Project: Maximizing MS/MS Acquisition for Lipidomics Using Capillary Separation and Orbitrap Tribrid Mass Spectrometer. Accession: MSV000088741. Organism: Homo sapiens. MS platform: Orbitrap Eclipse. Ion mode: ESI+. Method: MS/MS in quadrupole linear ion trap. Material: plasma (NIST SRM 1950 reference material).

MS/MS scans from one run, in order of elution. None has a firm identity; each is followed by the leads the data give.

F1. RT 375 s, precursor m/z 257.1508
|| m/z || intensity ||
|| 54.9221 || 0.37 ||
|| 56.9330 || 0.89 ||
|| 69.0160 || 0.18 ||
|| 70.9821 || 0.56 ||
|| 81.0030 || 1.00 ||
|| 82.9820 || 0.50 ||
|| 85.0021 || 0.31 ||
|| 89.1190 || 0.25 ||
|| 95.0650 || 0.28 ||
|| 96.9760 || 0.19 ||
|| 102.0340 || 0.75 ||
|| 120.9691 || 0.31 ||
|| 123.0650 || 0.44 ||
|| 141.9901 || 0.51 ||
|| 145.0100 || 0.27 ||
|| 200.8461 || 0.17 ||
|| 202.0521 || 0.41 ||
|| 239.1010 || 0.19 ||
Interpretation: Unknown.

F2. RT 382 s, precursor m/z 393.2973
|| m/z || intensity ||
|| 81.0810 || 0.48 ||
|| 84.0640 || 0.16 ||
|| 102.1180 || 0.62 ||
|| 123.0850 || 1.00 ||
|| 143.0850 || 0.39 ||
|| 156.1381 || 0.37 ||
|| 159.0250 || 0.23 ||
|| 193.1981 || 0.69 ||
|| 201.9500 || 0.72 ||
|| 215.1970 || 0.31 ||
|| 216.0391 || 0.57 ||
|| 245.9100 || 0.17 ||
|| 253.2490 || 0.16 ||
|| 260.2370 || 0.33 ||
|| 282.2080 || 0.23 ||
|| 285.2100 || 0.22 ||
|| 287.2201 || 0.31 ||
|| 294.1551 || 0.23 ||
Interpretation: Unknown.

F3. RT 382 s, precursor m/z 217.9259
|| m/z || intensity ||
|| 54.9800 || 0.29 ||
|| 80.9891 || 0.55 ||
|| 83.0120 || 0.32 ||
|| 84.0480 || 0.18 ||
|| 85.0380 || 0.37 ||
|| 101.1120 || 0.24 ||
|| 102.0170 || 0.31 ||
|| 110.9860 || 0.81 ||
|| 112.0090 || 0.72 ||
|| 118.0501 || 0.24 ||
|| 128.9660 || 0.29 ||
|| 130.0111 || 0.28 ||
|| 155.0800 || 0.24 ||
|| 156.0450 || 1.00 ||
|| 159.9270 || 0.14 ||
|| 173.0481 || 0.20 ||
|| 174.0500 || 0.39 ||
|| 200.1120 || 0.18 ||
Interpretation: Not annotated.

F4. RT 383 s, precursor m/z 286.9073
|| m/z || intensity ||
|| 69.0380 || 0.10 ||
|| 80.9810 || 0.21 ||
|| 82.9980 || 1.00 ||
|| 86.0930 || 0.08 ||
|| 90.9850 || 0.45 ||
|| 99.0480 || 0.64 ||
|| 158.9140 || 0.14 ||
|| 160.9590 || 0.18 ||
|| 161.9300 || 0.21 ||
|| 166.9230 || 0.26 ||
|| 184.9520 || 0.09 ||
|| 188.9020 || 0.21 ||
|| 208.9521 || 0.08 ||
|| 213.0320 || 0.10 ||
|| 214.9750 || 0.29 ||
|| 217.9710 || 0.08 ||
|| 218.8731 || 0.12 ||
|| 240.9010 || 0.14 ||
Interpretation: Reads as inorganic or metal-containing ion. (p = 0.65)

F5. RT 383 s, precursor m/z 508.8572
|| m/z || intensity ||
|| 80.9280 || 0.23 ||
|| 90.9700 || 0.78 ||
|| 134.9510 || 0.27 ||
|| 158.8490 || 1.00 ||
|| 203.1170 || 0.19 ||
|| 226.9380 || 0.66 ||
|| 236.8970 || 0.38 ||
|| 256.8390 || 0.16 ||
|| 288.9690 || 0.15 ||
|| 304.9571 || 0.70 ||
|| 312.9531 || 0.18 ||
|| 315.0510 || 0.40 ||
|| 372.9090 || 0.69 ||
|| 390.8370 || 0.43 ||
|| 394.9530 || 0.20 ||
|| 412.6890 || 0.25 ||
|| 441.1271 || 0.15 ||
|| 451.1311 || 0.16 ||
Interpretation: Reads as inorganic or metal-containing ion. (p = 0.65)

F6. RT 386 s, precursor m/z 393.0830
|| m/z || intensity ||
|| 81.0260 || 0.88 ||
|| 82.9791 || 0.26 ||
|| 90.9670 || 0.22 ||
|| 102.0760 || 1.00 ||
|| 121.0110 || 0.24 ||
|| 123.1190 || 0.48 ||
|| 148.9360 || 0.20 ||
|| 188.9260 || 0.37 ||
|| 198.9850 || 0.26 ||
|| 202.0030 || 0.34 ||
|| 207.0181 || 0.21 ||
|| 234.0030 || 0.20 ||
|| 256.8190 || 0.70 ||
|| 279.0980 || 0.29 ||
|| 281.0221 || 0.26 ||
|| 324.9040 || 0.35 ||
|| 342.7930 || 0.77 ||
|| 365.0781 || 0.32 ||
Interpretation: No confident match or formula.

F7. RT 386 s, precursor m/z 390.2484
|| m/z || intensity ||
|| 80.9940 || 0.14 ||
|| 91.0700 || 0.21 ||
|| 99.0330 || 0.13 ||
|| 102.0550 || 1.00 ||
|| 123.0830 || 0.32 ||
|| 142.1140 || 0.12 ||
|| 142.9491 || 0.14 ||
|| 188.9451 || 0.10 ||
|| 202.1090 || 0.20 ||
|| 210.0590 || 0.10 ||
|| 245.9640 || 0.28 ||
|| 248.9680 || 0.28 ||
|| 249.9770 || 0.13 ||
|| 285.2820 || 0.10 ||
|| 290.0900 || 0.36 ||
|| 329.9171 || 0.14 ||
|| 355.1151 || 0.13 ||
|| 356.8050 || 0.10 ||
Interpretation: Tentative composition C19H36NO7+. Much of the strong signal is not assigned to this ion.

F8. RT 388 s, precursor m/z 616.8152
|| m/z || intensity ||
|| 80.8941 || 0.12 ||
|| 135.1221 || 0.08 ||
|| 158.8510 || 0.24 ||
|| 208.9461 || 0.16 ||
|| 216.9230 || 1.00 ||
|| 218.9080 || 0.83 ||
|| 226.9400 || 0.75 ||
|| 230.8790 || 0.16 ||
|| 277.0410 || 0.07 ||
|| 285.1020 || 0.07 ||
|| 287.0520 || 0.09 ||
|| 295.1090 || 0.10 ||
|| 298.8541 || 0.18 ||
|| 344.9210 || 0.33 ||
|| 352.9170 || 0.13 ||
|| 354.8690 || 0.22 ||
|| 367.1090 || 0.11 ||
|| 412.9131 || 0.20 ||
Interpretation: Reads as inorganic or metal-containing ion. (p = 0.65)

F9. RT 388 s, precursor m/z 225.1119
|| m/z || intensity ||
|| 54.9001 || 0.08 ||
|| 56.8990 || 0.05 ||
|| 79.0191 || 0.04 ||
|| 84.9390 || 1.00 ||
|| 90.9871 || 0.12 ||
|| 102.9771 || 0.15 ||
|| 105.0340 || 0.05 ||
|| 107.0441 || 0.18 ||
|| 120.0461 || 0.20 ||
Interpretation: Composition C12H17O4+; not identified further. A better scan would help confirm this. Much of the strong signal is not assigned to this ion.

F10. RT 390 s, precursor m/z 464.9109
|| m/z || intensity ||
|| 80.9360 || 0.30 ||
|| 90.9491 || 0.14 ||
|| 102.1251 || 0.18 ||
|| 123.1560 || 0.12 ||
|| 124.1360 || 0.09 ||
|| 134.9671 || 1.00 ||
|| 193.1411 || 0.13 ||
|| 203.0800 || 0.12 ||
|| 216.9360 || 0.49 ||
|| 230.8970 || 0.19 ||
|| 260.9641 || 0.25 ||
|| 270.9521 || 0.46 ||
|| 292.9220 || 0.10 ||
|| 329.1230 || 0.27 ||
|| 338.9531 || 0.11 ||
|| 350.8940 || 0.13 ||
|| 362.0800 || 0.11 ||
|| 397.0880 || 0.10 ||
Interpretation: Reads as inorganic or metal-containing ion. (p = 0.65)

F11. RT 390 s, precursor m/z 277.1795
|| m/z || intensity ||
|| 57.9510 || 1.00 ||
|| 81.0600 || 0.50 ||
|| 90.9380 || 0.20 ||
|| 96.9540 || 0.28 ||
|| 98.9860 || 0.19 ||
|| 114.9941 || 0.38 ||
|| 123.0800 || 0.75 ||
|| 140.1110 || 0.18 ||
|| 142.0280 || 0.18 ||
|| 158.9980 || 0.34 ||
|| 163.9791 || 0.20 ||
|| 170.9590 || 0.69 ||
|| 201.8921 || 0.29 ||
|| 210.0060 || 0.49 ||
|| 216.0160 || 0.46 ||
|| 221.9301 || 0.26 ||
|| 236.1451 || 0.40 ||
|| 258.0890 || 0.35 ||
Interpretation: No annotation.

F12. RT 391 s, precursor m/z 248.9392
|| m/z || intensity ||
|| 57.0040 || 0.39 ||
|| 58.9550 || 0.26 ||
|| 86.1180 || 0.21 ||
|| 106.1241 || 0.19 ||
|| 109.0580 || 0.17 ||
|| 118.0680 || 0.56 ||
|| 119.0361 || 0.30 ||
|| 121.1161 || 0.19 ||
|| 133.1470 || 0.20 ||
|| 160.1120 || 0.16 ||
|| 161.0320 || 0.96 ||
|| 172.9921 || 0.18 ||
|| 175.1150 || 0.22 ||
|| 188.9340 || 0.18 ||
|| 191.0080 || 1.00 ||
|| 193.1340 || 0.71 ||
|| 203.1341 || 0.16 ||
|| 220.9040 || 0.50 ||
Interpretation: Unassigned.

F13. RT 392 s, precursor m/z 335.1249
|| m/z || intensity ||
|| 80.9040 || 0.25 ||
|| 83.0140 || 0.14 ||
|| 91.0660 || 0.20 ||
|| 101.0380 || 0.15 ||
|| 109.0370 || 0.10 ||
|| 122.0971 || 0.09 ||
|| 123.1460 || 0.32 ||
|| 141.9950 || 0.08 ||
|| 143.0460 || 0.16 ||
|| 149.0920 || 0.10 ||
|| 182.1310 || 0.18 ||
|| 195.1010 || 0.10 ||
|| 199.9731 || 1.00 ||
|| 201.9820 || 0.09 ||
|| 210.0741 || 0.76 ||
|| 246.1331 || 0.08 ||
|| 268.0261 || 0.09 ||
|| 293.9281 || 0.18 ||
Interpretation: Unknown.

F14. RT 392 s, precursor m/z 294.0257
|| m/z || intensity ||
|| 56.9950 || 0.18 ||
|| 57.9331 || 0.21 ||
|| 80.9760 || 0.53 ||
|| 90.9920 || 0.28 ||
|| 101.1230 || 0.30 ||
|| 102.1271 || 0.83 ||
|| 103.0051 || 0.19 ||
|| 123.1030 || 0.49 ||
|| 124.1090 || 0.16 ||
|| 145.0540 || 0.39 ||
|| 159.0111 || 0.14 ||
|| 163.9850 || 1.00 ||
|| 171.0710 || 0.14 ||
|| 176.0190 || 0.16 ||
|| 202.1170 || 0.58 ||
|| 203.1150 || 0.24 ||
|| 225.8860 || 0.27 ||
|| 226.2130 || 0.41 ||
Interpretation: Not annotated.

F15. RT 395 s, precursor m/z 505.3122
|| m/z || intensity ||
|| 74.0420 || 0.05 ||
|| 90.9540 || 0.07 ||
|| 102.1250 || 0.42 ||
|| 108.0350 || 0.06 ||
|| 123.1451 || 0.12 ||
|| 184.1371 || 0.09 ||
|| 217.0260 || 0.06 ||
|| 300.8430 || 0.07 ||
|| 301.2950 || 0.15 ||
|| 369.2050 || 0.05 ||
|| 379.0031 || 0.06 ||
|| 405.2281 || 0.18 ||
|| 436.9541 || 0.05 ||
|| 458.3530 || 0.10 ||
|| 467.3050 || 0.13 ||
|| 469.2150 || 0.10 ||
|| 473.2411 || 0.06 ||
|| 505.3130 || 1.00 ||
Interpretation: No confident match or formula.

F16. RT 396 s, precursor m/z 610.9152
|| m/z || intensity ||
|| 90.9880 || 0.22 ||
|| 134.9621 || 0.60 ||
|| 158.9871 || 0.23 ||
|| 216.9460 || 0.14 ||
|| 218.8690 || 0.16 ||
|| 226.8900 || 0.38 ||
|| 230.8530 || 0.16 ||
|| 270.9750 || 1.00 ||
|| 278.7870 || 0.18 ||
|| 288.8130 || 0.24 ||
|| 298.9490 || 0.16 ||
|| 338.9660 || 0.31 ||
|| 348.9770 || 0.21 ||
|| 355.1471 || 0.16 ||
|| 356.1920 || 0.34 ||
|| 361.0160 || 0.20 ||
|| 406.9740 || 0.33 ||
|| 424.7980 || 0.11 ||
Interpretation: Reads as inorganic or metal-containing ion. (p = 0.65)

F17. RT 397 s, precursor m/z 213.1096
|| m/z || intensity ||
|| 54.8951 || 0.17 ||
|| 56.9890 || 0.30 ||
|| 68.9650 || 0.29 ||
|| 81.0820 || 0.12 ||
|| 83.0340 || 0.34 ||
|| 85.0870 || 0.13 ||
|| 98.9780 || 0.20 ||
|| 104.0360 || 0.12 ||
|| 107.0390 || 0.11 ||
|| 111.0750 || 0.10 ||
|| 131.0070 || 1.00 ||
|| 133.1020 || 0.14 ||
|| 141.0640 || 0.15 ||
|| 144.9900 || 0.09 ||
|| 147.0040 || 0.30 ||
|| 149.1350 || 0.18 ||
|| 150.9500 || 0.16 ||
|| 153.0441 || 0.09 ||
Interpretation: Not annotated.

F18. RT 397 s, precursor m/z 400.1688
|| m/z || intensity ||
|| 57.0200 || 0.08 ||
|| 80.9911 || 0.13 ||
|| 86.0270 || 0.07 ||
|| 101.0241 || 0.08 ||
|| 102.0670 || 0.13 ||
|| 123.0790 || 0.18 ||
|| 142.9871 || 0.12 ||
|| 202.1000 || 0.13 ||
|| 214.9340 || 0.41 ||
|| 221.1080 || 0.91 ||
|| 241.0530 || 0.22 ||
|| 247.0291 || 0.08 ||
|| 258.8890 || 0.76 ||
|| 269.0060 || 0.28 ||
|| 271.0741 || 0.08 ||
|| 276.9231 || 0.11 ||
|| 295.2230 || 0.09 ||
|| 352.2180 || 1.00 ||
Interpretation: Tentative composition C21H26N3O3S+. Much of the strong signal is not assigned to this ion.

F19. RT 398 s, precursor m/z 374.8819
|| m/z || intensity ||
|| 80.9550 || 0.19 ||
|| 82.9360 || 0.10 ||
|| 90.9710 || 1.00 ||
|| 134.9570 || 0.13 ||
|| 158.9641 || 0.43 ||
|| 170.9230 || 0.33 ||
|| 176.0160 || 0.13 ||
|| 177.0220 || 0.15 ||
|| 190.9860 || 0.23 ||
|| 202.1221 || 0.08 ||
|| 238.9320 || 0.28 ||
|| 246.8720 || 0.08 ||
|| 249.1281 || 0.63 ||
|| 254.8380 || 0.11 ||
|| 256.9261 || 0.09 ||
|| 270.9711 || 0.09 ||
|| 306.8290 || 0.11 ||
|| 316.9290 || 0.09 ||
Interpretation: Reads as inorganic or metal-containing ion. (p = 0.65)

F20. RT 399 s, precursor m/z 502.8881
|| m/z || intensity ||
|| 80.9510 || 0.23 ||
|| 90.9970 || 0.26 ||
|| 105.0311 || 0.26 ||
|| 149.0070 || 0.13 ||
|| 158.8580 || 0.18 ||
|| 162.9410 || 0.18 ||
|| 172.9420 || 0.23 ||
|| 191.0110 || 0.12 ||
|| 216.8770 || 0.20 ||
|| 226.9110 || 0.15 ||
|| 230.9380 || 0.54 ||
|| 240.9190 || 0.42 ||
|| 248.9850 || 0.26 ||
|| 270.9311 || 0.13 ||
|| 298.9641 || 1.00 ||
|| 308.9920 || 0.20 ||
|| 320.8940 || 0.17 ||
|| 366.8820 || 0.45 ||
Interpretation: Reads as inorganic or metal-containing ion. (p = 0.65)

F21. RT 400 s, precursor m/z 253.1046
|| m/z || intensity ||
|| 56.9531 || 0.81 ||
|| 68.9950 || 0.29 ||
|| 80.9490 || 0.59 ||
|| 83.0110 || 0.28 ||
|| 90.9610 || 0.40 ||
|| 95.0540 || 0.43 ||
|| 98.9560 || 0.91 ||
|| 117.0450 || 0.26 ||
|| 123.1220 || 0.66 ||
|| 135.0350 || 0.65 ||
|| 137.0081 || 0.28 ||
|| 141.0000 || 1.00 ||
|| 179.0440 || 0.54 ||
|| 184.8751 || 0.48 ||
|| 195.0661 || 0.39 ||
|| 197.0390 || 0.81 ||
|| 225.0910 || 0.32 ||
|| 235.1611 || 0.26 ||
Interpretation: Not annotated.

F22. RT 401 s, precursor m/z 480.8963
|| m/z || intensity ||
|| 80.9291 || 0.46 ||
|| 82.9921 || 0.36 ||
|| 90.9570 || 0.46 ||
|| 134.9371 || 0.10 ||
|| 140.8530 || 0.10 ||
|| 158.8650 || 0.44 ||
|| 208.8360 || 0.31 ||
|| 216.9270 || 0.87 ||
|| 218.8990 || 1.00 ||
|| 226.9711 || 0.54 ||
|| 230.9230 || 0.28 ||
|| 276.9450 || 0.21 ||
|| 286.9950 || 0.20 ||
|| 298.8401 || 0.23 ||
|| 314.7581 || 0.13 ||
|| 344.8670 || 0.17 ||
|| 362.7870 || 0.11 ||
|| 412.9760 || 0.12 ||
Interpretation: Reads as inorganic or metal-containing ion. (p = 0.65)

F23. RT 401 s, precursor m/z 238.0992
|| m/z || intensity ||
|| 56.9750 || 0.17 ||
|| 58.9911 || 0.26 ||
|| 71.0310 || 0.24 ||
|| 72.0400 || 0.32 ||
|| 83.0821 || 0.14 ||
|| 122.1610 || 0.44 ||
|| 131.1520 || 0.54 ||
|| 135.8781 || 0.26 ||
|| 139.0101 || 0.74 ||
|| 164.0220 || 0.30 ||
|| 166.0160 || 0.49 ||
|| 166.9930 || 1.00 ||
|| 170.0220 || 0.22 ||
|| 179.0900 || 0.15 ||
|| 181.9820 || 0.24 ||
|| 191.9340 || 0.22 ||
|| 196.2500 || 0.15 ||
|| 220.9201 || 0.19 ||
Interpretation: Unassigned.

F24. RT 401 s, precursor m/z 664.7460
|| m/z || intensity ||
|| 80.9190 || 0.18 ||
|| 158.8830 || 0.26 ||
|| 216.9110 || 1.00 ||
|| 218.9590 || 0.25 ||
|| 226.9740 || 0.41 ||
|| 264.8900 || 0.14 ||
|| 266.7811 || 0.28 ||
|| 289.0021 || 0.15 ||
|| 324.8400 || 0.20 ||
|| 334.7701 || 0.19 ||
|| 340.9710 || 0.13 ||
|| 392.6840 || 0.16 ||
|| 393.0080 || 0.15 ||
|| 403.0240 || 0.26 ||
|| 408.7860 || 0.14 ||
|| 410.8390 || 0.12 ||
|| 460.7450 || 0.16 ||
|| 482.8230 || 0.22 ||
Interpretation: Reads as inorganic or metal-containing ion. (p = 0.65)

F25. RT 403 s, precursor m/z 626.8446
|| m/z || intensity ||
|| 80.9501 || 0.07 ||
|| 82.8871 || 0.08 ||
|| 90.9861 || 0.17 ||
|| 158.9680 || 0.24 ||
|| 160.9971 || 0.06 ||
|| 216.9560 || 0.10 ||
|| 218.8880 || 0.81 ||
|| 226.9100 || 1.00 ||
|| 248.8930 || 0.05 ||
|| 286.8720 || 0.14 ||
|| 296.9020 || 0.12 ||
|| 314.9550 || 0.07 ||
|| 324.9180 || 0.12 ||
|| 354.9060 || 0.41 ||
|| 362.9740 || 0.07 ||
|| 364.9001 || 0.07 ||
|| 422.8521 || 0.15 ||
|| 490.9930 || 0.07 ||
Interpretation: Reads as inorganic or metal-containing ion. (p = 0.65)
